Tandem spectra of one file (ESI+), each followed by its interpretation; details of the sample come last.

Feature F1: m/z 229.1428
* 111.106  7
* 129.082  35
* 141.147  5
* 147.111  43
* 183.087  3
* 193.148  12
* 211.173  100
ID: Ion formula probably C12H21O4+. A better scan would help confirm this. Some main peaks are unassigned, so the spectrum may be mixed. Retention 5.8 min.

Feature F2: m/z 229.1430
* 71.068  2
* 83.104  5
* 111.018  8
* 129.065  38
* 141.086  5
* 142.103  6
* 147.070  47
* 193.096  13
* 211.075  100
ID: Ion formula probably C12H21O4+. A better scan would help confirm this. Some main peaks are unassigned, so the spectrum may be mixed. Retention 5.8 min.

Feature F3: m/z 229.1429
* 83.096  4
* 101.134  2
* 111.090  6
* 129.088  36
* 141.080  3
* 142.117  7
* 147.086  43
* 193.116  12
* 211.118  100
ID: Ion formula probably C12H21O4+. A better scan would help confirm this. Some main peaks are unassigned, so the spectrum may be mixed. Retention 5.8 min.

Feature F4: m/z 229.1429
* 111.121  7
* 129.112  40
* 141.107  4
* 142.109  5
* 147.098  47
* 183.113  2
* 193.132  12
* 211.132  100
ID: Ion formula probably C12H21O4+. A better scan would help confirm this. Estimated probability 0.86. Retention 5.8 min.
Fragment ions: 211.132 C12H19O3+

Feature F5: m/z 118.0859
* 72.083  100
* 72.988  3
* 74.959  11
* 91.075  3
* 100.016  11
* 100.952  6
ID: Ion formula probably C5H12NO2+. Retention 5.8 min.

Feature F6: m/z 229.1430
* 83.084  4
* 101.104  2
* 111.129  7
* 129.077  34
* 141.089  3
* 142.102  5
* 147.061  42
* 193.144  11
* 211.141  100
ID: Composition C12H21O4+; not identified further. A better scan would help confirm this. Some main peaks are unassigned, so the spectrum may be mixed. Retention 5.8 min.

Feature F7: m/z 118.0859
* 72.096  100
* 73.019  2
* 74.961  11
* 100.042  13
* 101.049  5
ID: Ion formula probably C5H12NO2+. Some main peaks are unassigned, so the spectrum may be mixed. Retention 5.8 min.

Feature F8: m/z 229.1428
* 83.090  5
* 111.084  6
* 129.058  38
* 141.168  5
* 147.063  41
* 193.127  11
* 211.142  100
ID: Ion formula probably C12H21O4+. A better scan would help confirm this. Some main peaks are unassigned, so the spectrum may be mixed. Retention 5.9 min.

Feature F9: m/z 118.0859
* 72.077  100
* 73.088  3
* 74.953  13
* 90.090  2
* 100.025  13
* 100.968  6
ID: Composition C5H12NO2+; not identified further. Retention 5.9 min.

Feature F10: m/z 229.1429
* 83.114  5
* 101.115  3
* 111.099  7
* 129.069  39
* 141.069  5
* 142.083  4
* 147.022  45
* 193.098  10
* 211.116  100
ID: Ion formula probably C12H21O4+. A better scan would help confirm this. Some main peaks are unassigned, so the spectrum may be mixed. Retention 5.9 min.

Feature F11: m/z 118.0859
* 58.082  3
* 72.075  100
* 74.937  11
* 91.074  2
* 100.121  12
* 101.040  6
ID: Ion formula probably C5H12NO2+. Some main peaks are unassigned, so the spectrum may be mixed. Retention 5.9 min.

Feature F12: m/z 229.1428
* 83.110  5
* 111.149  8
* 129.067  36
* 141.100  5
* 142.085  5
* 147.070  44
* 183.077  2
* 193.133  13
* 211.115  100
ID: Ion formula probably C12H21O4+. A better scan would help confirm this. Some main peaks are unassigned, so the spectrum may be mixed. Retention 5.9 min.

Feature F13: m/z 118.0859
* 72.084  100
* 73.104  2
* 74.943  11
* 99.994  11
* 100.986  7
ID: Ion formula probably C5H12NO2+. Retention 5.9 min.

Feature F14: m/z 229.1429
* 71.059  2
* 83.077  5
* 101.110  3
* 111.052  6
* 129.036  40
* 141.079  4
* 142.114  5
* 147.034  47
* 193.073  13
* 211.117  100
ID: Ion formula probably C12H21O4+. A better scan would help confirm this. Some main peaks are unassigned, so the spectrum may be mixed. Retention 5.9 min.

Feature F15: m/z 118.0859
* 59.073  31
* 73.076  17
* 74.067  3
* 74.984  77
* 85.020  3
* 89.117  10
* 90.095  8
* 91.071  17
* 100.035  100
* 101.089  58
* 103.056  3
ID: Ion formula probably C5H12NO2+. A better scan would help confirm this. Some main peaks are unassigned, so the spectrum may be mixed. Retention 5.9 min.

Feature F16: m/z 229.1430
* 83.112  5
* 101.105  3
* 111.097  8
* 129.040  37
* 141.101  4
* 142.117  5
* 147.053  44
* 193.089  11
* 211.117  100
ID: Composition C12H21O4+; not identified further. A better scan would help confirm this. Some main peaks are unassigned, so the spectrum may be mixed. Retention 5.9 min.

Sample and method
Organism or sample type: Homo sapiens
Acquired on: LTQ Orbitrap Velos (Thermo Scientific)
Material: maternal plasma
Dataset: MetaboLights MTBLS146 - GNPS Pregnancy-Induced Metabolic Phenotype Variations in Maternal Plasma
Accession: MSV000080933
